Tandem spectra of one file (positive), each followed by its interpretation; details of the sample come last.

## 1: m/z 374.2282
114.090	100.0 C6H12NO+,
115.093	7.3,
142.086	55.7 C7H12NO2+,
185.165	19.2,
213.161	18.4 C16H21+,
230.197	8.8,
286.205	8.9,
326.247	13.6,
343.281	55.1,
344.286	11.9
Assignment: Tentative composition C22H32NO4+. This ion alone may not settle the call. Observed at 4.9 min.

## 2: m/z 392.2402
107.048	32.1 C7H7O+,
119.085	16.1 C9H11+,
128.106	100.0 C7H14NO+,
131.081	25.1,
141.054	14.6 C7H9O3+,
156.102	54.8 C8H14NO2+,
166.086	66.7 C9H12NO2+,
183.116	15.2 C14H15+,
212.149	15.1,
237.124	34.2
Assignment: Tentative composition C22H34NO5+. Observed at 4.9 min.

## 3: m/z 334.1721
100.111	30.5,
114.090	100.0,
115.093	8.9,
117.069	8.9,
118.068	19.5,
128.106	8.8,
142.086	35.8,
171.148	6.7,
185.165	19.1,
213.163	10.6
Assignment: By mass alone: 100.111 C6H14N+. No formula scored well. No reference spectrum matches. Observed at 5.2 min.

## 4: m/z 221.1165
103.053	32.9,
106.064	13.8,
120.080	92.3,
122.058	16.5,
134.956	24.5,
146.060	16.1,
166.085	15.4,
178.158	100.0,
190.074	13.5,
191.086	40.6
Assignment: Precursor loses CH5N to 190.074. No formula scored well. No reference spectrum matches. Observed at 5.3 min.

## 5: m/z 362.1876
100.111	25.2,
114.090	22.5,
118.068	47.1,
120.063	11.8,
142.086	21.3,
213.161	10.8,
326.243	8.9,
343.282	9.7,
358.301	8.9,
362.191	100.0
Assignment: By mass alone: 120.063 C4H10NO3+, 100.111 C6H14N+. No formula scored well. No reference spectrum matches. Observed at 5.3 min.

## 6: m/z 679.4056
133.085	100.0 C6H13O3+ (piece *CCOCCOCCO),
134.087	7.5,
136.061	9.3,
175.096	7.6 C8H15O4+,
177.112	41.9 C8H17O4+ (piece *CCOCCOCCOCCO),
221.139	10.8 C10H21O5+ (piece *CCOCCOCCOCCOCCO),
246.151	9.2,
284.137	8.9,
292.158	15.9,
393.260	18.0
Assignment: [M+H]+ of C30H62O16, probably HO-PEG15-OH, OCCOCCOCCOCCOCCOCCOCCOCCOCCOCCOCCOCCOCCOCCOCCO. Observed at 5.3 min.
Candidates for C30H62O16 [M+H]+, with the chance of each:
- 83% HO-PEG15-OH, OCCOCCOCCOCCOCCOCCOCCOCCOCCOCCOCCOCCOCCOCCOCCO
- 17% something else

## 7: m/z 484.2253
97.027	28.7 C5H5O2+,
136.061	28.1,
159.045	33.3 C10H7O2+,
215.106	100.0 C14H15O2+,
232.135	65.8 C14H18NO2+,
233.117	29.2 C14H17O3+,
250.144	42.5 C14H20NO3+,
371.159	29.4 C20H23N2O5+,
390.154	24.6 C20H24NO7+ loss of C2H10N2O2,
449.191	72.2 C22H29N2O8+ loss of H2O + NH3
Assignment: Likely formula C22H30N2O9 ([M+NH4]+, ion C22H34N3O9+). Observed at 5.4 min.

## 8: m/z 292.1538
95.084	95.0 C7H11+,
102.054	46.8 C4H8NO2+,
109.100	35.4 C8H13+,
117.069	21.6 C9H9+,
119.084	26.6 C9H11+,
137.096	100.0 C9H13O+,
185.099	24.8 C10H17OS+,
203.110	88.8 C10H19O2S+ loss of C3H7NO2,
228.141	41.5 C12H22NOS+ loss of CH2O2 + H2O,
246.151	24.0 C12H24NO2S+ loss of CH2O2
Assignment: Likely formula C13H25NO4S ([M+H]+, ion C13H26NO4S+). Observed at 5.4 min.
Candidates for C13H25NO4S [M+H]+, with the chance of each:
- 15% NC(CCSCCCCCCCCC(=O)O)C(=O)O (in silico)
- 85% something else

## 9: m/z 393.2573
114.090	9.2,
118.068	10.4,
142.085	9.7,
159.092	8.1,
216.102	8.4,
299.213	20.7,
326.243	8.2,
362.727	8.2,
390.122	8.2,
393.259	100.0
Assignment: No formula scored well. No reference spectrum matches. Observed at 5.4 min.

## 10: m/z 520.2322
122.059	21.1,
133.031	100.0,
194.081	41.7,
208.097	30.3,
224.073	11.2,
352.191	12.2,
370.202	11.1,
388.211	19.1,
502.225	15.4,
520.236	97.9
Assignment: Precursor loses H2O to 502.225. Candidate ion formulas, none certain: C27H38NO7S+, score 0.56. Assuming C27H38NO7S+: assigned ions: 502.225 C27H36NO6S+, 133.031 C5H9O2S+, 122.059 C7H8NO+. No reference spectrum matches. Observed at 5.6 min.

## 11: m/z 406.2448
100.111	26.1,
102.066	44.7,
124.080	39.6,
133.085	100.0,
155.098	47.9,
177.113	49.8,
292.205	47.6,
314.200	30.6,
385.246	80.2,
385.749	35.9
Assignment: By mass alone: 100.111 C6H14N+. No formula scored well. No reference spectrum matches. Observed at 5.6 min.

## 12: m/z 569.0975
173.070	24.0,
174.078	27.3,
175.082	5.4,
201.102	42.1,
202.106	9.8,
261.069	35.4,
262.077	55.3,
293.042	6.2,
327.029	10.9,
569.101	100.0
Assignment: Tentative composition C30H19ClFN4O5+. Observed at 5.8 min.

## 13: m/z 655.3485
111.043	6.4 C6H7O2+,
133.085	100.0 C6H13O3+,
155.069	9.2 C8H11O3+,
177.112	37.8 C8H17O4+,
195.123	6.8 C8H19O5+,
239.149	8.2 C10H23O6+,
283.175	8.2 C12H27O7+,
287.149	7.3 C14H23O6+,
331.175	6.6 C16H27O7+,
655.352	47.2 precursor
Assignment: Likely formula C30H54O15 ([M+H]+, ion C30H55O15+). Observed at 5.9 min.

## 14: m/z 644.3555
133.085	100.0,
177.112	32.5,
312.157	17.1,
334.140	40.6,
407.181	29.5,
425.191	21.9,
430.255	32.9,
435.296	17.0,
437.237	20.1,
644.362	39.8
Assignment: Candidate ion formulas, none certain: C39H50NO7+, score 0.09. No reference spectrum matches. Observed at 5.9 min.

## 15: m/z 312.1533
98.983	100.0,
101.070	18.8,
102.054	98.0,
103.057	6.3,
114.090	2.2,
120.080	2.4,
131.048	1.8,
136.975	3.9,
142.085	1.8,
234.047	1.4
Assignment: By mass alone: 102.054 C4H8NO2+, 101.070 C4H9N2O+. No formula scored well. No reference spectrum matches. Observed at 5.9 min.

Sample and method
Organism: Photorhabdus or Xenorhabdus
Acquired on: impact
Preparation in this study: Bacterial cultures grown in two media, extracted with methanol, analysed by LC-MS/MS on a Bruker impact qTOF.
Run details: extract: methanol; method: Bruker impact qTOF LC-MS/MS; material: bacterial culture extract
Dataset: PhotoXeno Thai screen
MassIVE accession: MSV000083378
